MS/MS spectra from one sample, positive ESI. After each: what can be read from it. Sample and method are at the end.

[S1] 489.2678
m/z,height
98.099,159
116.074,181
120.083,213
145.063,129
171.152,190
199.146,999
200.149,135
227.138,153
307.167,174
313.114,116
No confident formula. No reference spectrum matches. Retention time: 214 s.

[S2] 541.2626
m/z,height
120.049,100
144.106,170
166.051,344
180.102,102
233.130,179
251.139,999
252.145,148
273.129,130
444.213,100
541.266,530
No confident formula. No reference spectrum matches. Retention time: 239 s.

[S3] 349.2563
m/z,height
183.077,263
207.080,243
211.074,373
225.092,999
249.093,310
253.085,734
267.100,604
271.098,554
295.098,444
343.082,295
No confident formula. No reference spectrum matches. Retention time: 242 s.

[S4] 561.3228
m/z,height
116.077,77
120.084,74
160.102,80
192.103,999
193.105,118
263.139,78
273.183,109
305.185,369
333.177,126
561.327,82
Likely formula C29H44N4O7 ([M+H]+, ion C29H45N4O7+). This scan alone may not settle the call. Estimated probability 0.85. Retention time: 247 s.
Peak assignments: 561.327 C29H45N4O7+ precursor | 333.177 C13H25N4O6+ | 305.185 C17H25N2O3+ | 273.183 C13H25N2O4+ | 263.139 C14H19N2O3+ | 192.103 C11H14NO2+

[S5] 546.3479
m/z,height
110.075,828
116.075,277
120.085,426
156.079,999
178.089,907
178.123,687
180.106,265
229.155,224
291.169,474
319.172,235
The ion is C30H48N3O6+. This scan alone may not settle the call. Retention time: 251 s.

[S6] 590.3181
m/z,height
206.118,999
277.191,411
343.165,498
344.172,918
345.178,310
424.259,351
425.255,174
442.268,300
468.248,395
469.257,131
Tentative composition C34H44N3O6+. Estimated probability 0.57. Retention time: 265 s.
Chance of each structure for C34H43N3O6 [M+H]+: O=C(CCc1ccc(O)cc1)NCCCCN(CCCNC(=O)CCc1ccc(O)cc1)C(=O)CCc1ccc(O)cc1 (in silico), p=0.14 | something else, p=0.86
Peak assignments: 469.257 C28H37O6+ | 468.248 C26H34N3O5+ | 442.268 C25H36N3O4+ | 424.259 C25H34N3O3+ | 344.172 C19H24N2O4+• | 343.165 C19H23N2O4+ | 277.191 C16H25N2O2+ | 206.118 C12H16NO2+

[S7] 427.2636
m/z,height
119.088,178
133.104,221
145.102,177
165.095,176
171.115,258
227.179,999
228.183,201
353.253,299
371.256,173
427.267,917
Tentatively the lipid MG 18:1;O3 (C21H40O7, [M+Na]+). Another ion of the same compound would help confirm this. Estimated probability 0.62. Retention time: 279 s.
Peak assignments: 427.267 C21H40NaO7+ precursor | 353.253 C17H37O7+ loss of C4H3Na | 145.102 C11H13+

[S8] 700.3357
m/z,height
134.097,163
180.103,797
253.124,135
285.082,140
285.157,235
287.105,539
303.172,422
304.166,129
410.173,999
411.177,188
Tentative composition C35H50N5O8S+. Estimated probability 0.53. Retention time: 284 s.
Chance of each structure for C35H49N5O8S [M+H]+: CCC1=C(C)C(Cc2[nH]c(Cc3[nH]c(CC4NC(=O)C(C)=C4CC)c(C)c3CCC(=O)O)c(CCC(=O)NCCS(=O)(=O)O)c2C)NC1=O (in silico), p=0.11 | something else, p=0.89
Peak assignments: 304.166 C16H22N3O3+ | 180.103 C10H14NO2+ | 134.097 C9H12N+

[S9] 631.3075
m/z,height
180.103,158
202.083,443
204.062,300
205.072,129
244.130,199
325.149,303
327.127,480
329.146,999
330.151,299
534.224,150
Likely formula C33H44N4O7 ([M+Na]+, ion C33H44N4NaO7+). Another ion of the same compound would help confirm this. Estimated probability 0.81. Retention time: 284 s.
Peak assignments: 204.062 C6H10N3O5+ | 180.103 C10H14NO2+

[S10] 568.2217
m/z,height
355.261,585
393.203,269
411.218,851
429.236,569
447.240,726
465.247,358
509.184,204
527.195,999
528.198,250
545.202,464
No confident formula. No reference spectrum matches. Retention time: 295 s.

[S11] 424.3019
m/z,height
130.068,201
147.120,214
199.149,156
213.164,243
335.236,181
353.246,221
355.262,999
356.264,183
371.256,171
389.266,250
The ion is C24H42NO5+. This scan alone may not settle the call. Retention time: 323 s.

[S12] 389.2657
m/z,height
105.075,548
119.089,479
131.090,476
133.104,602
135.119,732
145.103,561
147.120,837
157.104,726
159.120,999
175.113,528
The ion is C24H37O4+. This scan alone may not settle the call. Some main peaks are unassigned, so the spectrum may be mixed. Retention time: 324 s.

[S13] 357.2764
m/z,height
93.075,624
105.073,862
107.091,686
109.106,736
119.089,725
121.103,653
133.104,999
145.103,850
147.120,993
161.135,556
The ion is C24H37O2+. Some main peaks are unassigned, so the spectrum may be mixed. Retention time: 326 s.

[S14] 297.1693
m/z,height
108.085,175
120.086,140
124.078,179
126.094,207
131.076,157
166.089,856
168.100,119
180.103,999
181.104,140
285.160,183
Tentative composition C16H25O5+. The call may need more than this one scan. Some main peaks are unassigned, so the spectrum may be mixed. Retention time: 340 s.

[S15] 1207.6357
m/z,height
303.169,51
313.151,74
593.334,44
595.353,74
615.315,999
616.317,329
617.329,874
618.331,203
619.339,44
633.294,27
The ion is C66H88N8NaO12+. Some main peaks are unassigned, so the spectrum may be mixed. Retention time: 340 s.

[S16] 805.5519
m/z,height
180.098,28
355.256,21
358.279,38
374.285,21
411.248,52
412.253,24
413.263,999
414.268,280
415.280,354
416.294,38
Tentative composition C48H76NaO8+. What was isolated is the M+2 isotope of that ion. Retention time: 342 s.

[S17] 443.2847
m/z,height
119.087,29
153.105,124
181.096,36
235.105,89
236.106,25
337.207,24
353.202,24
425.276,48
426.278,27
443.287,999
Precursor loses H2O to 425.276. No confident formula. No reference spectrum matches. Retention time: 346 s.

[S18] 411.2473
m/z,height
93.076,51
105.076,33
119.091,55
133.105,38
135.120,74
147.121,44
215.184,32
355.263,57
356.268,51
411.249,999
Tentative composition C24H36NaO4+. Retention time: 359 s.

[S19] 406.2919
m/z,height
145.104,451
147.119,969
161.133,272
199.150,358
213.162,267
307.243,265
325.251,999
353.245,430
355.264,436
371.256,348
Tentative composition C24H40NO4+. Another ion of the same compound would help confirm this. Retention time: 359 s.

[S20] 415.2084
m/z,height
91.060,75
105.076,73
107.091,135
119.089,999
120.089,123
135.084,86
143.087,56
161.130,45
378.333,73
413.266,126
Likely formula C24H30O6 ([M+H]+, ion C24H31O6+). Some main peaks are unassigned, so the spectrum may be mixed. Retention time: 362 s.

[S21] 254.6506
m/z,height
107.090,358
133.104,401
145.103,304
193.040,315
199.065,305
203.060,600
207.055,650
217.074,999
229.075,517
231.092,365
No confident formula. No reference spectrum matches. Retention time: 375 s.

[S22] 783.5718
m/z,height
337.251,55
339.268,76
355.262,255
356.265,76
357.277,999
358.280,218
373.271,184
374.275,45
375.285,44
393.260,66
Tentatively CC(CCC(=O)O)C1CCC2C3C(O)CC4CC(OC(=O)CCC(C)C5CCC6C7C(O)CC8CC(O)CCC8(C)C7CC(O)C56C)CCC4(C)C3CCC12C or a related isomer (C48H78O8, [M+H]+). Estimated probability 0.52. Retention time: 375 s.
Chance of each structure for C48H78O8 [M+H]+: CC(CCC(=O)O)C1CCC2C3C(O)CC4CC(OC(=O)CCC(C)C5CCC6C7C(O)CC8CC(O)CCC8(C)C7CC(O)C56C)CCC4(C)C3CCC12C, p=0.38 | CC(CCC(=O)OC1CCC2(C)C(C1)CC(O)C1C2CC(O)C2(C)C(C(C)CCC(=O)O)CCC12)C1CCC2C3CCC4CC(O)CCC4(C)C3CC(O)C12C, p=0.10 | CC(CCC(=O)OC1CCC2(C)C(C1)CC(O)C1C2CC(O)C2(C)C(C(C)CCC(=O)O)CCC12)C1CCC2C3C(O)CC4CC(O)CCC4(C)C3CCC12C, p=0.07 | something else, p=0.45
Peak assignments: 393.260 C30H33+ | 357.277 C24H37O2+ | 355.262 C24H35O2+ | 339.268 C24H35O+ | 337.251 C24H33O+

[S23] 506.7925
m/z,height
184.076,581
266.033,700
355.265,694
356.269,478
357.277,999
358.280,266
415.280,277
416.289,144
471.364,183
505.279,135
No confident formula. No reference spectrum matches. Retention time: 382 s.

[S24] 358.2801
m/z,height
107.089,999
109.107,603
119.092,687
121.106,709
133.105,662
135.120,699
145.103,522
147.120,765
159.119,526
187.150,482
No confident formula. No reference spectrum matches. Retention time: 387 s.

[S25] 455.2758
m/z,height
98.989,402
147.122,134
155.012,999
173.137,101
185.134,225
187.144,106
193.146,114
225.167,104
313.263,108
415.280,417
Tentative composition C21H44O8P+. This scan alone may not settle the call. Retention time: 397 s.

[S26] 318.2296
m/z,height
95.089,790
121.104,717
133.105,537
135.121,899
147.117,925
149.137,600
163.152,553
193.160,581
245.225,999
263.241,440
No confident formula. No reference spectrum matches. Retention time: 415 s.

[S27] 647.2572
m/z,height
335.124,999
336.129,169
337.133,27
Tentative composition C38H40NaO8+. Estimated probability 0.76. Retention time: 430 s.
Peak assignments: 335.124 C19H20NaO4+

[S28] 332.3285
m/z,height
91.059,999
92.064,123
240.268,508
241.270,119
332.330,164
The ion is C23H42N+. This scan alone may not settle the call. Some main peaks are unassigned, so the spectrum may be mixed. Retention time: 468 s.

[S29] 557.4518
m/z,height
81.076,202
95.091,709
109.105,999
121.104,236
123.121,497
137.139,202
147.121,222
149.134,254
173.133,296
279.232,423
Tentative composition C36H61O4+. Some main peaks are unassigned, so the spectrum may be mixed. Retention time: 477 s.

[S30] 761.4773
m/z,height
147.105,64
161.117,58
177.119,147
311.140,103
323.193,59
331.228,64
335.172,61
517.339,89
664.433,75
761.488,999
Likely formula C42H66N4O7 ([M+Na]+, ion C42H66N4NaO7+). Another ion of the same compound would help confirm this. Estimated probability 0.92. Retention time: 480 s.
Peak assignments: 761.488 C42H66N4NaO7+ precursor | 331.228 C21H31O3+ | 161.117 C8H17O3+ | 147.105 C10H13N+•

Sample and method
Sample origin: Mus musculus
Acquired on: maXis 4G
Sample metadata: time: time point 2; extract: methanol-water (7:3); treatment: glycocholic acid gavage; material: feces
Dataset: Bile acids gavage experiment
